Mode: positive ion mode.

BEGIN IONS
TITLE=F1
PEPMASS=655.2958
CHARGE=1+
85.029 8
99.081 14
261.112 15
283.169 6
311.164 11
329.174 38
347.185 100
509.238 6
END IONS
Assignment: Ion C32H47O14+, likely [M+H]+ of C32H46O14; structure open. Elutes at 4.4 min.
Peak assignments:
509.238: C26H37O10+
347.185: C20H27O5+
329.174: C20H25O4+
311.164: C20H23O3+
283.169: C19H23O2+
261.112: C15H17O4+
99.081: C6H11O+
85.029: C4H5O2+

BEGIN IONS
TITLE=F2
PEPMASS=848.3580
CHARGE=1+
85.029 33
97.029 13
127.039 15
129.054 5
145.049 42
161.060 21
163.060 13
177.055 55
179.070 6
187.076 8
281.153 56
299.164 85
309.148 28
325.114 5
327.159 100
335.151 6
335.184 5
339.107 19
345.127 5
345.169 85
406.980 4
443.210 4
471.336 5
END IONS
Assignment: By mass alone: 127.039 C6H7O3+, 97.029 C5H5O2+, 85.029 C4H5O2+. Formula: undetermined. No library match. Elutes at 4.5 min.

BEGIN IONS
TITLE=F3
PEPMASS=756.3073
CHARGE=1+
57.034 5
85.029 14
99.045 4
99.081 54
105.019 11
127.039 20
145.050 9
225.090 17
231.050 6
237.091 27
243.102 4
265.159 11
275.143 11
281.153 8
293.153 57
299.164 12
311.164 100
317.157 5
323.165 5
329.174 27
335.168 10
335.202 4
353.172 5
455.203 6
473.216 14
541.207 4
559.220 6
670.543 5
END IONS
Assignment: Ion C35H50NO17+, likely [M+NH4]+ of C35H46O17; structure open. Elutes at 4.5 min.
Peak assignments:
473.216: C26H33O8+
335.202: C23H27O2+
329.174: C20H25O4+
323.165: C21H23O3+
311.164: C20H23O3+
299.164: C19H23O3+
293.153: C20H21O2+
281.153: C19H21O2+
275.143: C20H19O+
265.159: C19H21O+
243.102: C15H15O3+
237.091: C16H13O2+
231.050: C9H11O7+
225.090: C15H13O2+
145.050: C6H9O4+
127.039: C6H7O3+
105.019: C3H5O4+
99.081: C6H11O+
99.045: C5H7O2+
85.029: C4H5O2+
57.034: C3H5O+

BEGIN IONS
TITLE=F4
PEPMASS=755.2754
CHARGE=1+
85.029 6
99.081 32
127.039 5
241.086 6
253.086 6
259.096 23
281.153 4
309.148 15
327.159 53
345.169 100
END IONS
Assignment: Ion formula probably C35H47O18+. Elutes at 4.5 min.
Peak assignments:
345.169: C20H25O5+
327.159: C20H23O4+
309.148: C20H21O3+
281.153: C19H21O2+
259.096: C15H15O4+
253.086: C16H13O3+
241.086: C15H13O3+
127.039: C6H7O3+
99.081: C6H11O+
85.029: C4H5O2+

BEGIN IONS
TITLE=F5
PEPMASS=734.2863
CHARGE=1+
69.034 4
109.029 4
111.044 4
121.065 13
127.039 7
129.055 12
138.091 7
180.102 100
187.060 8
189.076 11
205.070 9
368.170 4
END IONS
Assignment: Ion formula probably C32H48NO18+. A better scan would help confirm this. Elutes at 4.5 min.
Peak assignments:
368.170: C18H26NO7+
205.070: C8H13O6+
189.076: C8H13O5+
187.060: C8H11O5+
180.102: C10H14NO2+
129.055: C6H9O3+
127.039: C6H7O3+
121.065: C8H9O+
111.044: C6H7O2+
109.029: C6H5O2+
69.034: C4H5O+

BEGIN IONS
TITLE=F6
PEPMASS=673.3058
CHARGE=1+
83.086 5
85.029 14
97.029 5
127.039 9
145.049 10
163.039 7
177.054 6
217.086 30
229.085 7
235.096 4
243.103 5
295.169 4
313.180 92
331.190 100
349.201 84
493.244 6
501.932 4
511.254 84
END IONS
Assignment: [M+H]+ of C32H48O15; a weak lead is CC(O)Cc1cc2c(c(O)c1OC1OC(CO)C(O)C(O)C1OC1OC(CO)C(O)C(O)C1O)C1(C)CCC(O)C(C)(C)C1CC2=O or something close to it. Likely class: Prenol lipids. Elutes at 4.6 min.
Chance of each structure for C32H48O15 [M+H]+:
CC(O)Cc1cc2c(c(O)c1OC1OC(CO)C(O)C(O)C1OC1OC(CO)C(O)C(O)C1O)C1(C)CCC(O)C(C)(C)C1CC2=O, p=31%
CC(O)Cc1cc2c(c(O)c1OC1OC(CO)C(O)C(O)C1O)C1(C)CCC(OC3OC(CO)C(O)C(O)C3O)C(C)(C)C1CC2=O, p=16%
something else, p=53%
Peak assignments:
511.254: C26H39O10+
493.244: C26H37O9+
349.201: C20H29O5+
331.190: C20H27O4+
313.180: C20H25O3+
295.169: C20H23O2+
235.096: C13H15O4+
229.085: C14H13O3+
217.086: C13H13O3+
177.054: C10H9O3+
163.039: C9H7O3+
145.049: C6H9O4+
127.039: C6H7O3+
97.029: C5H5O2+
85.029: C4H5O2+
83.086: C6H11+

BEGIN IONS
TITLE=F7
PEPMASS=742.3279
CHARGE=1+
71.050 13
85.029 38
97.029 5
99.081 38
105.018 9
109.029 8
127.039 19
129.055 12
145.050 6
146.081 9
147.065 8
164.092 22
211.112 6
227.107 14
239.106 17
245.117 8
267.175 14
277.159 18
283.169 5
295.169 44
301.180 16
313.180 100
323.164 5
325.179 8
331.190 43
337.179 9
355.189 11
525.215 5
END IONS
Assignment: Ion formula probably C35H52NO16+. Elutes at 4.6 min.
Peak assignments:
337.179: C22H25O3+
331.190: C20H27O4+
325.179: C21H25O3+
323.164: C21H23O3+
313.180: C20H25O3+
301.180: C19H25O3+
295.169: C20H23O2+
283.169: C19H23O2+
277.159: C20H21O+
267.175: C19H23O+
245.117: C15H17O3+
239.106: C16H15O2+
227.107: C15H15O2+
211.112: C15H15O+
164.092: C6H14NO4+
147.065: C6H11O4+
145.050: C6H9O4+
129.055: C6H9O3+
127.039: C6H7O3+
109.029: C6H5O2+
105.018: C3H5O4+
99.081: C6H11O+
97.029: C5H5O2+
85.029: C4H5O2+
71.050: C4H7O+

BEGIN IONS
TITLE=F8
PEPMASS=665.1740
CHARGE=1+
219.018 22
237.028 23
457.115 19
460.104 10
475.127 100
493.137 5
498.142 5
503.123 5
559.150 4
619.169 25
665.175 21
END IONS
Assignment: Mass differences fit CH2O2 to 619.169. Ranked ion formulas (unconfirmed): C30H34ClN2O13+ (score 0.09, explains 97%). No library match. Elutes at 4.7 min.

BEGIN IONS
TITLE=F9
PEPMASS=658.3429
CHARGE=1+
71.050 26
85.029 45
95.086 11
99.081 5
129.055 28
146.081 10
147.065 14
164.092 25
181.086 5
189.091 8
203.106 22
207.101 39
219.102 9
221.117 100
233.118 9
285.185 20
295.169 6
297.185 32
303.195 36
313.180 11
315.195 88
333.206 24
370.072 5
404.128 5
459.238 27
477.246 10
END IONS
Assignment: Ion formula probably C32H52NO13+. Elutes at 4.7 min.
Peak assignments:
333.206: C20H29O4+
315.195: C20H27O3+
313.180: C20H25O3+
303.195: C19H27O3+
297.185: C20H25O2+
295.169: C20H23O2+
285.185: C19H25O2+
233.118: C14H17O3+
221.117: C13H17O3+
219.102: C13H15O3+
207.101: C12H15O3+
203.106: C13H15O2+
189.091: C12H13O2+
181.086: C10H13O3+
164.092: C6H14NO4+
147.065: C6H11O4+
129.055: C6H9O3+
99.081: C6H11O+
95.086: C7H11+
85.029: C4H5O2+
71.050: C4H7O+

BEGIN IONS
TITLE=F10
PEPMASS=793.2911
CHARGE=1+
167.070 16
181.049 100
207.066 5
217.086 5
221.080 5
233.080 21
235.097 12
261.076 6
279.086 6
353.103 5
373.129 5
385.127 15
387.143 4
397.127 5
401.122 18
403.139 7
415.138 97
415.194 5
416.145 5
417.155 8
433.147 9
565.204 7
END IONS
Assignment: Ion formula probably C38H49O18+. Elutes at 4.7 min.
Peak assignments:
417.155: C22H25O8+
415.138: C22H23O8+
403.139: C21H23O8+
401.122: C21H21O8+
397.127: C22H21O7+
387.143: C21H23O7+
385.127: C21H21O7+
373.129: C20H21O7+
353.103: C20H17O6+
279.086: C14H15O6+
261.076: C14H13O5+
235.097: C13H15O4+
233.080: C13H13O4+
221.080: C12H13O4+
217.086: C13H13O3+
207.066: C11H11O4+
181.049: C9H9O4+
167.070: C9H11O3+

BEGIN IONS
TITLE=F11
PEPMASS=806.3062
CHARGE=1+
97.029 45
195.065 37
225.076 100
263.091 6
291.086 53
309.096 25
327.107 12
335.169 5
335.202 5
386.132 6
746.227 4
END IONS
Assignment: Ion formula probably C35H52NO20+. Elutes at 4.8 min.
Peak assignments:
335.202: C23H27O2+
335.169: C15H27O8+
327.107: C15H19O8+
309.096: C15H17O7+
291.086: C15H15O6+
263.091: C14H15O5+
225.076: C11H13O5+
195.065: C10H11O4+
97.029: C5H5O2+

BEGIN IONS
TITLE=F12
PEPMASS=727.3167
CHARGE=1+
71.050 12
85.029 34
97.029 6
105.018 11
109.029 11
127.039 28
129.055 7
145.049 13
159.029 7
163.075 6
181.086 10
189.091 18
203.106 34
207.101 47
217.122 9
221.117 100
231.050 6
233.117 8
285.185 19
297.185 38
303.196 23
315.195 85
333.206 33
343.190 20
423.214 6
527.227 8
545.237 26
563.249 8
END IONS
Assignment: Ion C35H51O16+, likely [M+H]+ of C35H50O16; structure open. Elutes at 4.8 min.
Peak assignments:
563.249: C29H39O11+
545.237: C29H37O10+
343.190: C21H27O4+
333.206: C20H29O4+
315.195: C20H27O3+
303.196: C19H27O3+
297.185: C20H25O2+
285.185: C19H25O2+
233.117: C14H17O3+
231.050: C9H11O7+
221.117: C13H17O3+
217.122: C14H17O2+
207.101: C12H15O3+
203.106: C13H15O2+
189.091: C12H13O2+
181.086: C10H13O3+
163.075: C10H11O2+
159.029: C6H7O5+
145.049: C6H9O4+
129.055: C6H9O3+
127.039: C6H7O3+
109.029: C6H5O2+
105.018: C3H5O4+
97.029: C5H5O2+
85.029: C4H5O2+
71.050: C4H7O+

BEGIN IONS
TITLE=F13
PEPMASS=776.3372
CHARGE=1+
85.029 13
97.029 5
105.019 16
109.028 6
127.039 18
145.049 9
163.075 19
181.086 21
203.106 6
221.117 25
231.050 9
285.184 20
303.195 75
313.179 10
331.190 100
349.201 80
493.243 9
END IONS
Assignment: By mass alone: 105.019 C3H5O4+, 97.029 C5H5O2+, 85.029 C4H5O2+. Formula: undetermined. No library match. Elutes at 4.8 min.

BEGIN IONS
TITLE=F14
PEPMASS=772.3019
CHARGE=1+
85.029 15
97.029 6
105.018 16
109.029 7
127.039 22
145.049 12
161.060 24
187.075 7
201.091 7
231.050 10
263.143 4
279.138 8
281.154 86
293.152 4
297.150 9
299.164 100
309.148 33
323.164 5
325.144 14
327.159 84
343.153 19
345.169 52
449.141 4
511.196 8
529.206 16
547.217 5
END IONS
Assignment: Ion formula probably C35H50NO18+. Elutes at 4.9 min.
Peak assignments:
547.217: C28H35O11+
529.206: C28H33O10+
345.169: C20H25O5+
343.153: C20H23O5+
327.159: C20H23O4+
325.144: C20H21O4+
323.164: C21H23O3+
309.148: C20H21O3+
299.164: C19H23O3+
297.150: C19H21O3+
281.154: C19H21O2+
279.138: C19H19O2+
263.143: C19H19O+
231.050: C9H11O7+
201.091: C13H13O2+
187.075: C12H11O2+
161.060: C10H9O2+
145.049: C6H9O4+
127.039: C6H7O3+
109.029: C6H5O2+
105.018: C3H5O4+
97.029: C5H5O2+
85.029: C4H5O2+

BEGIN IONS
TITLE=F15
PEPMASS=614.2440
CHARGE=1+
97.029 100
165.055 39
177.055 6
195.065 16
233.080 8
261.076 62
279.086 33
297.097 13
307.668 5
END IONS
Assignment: [M+NH4]+ of C28H36O14; a weak lead is COc1ccc(C(=O)OCC2(O)COC(OCC3OC(OCCc4ccc(O)cc4)C(O)C(O)C3O)C2O)cc1OC or something close to it. Elutes at 4.9 min.
Chance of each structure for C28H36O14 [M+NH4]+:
COc1ccc(C(=O)OCC2(O)COC(OCC3OC(OCCc4ccc(O)cc4)C(O)C(O)C3O)C2O)cc1OC, p=21%
something else, p=79%
Peak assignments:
297.097: C14H17O7+
279.086: C14H15O6+
261.076: C14H13O5+
233.080: C13H13O4+
195.065: C10H11O4+
177.055: C10H9O3+
165.055: C9H9O3+
97.029: C5H5O2+

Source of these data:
Species: Teucrium scorodonia
Mass spectrometer: Orbitrap Fusion
Setting: botanical garden, adult live plants
Material: stem
Project: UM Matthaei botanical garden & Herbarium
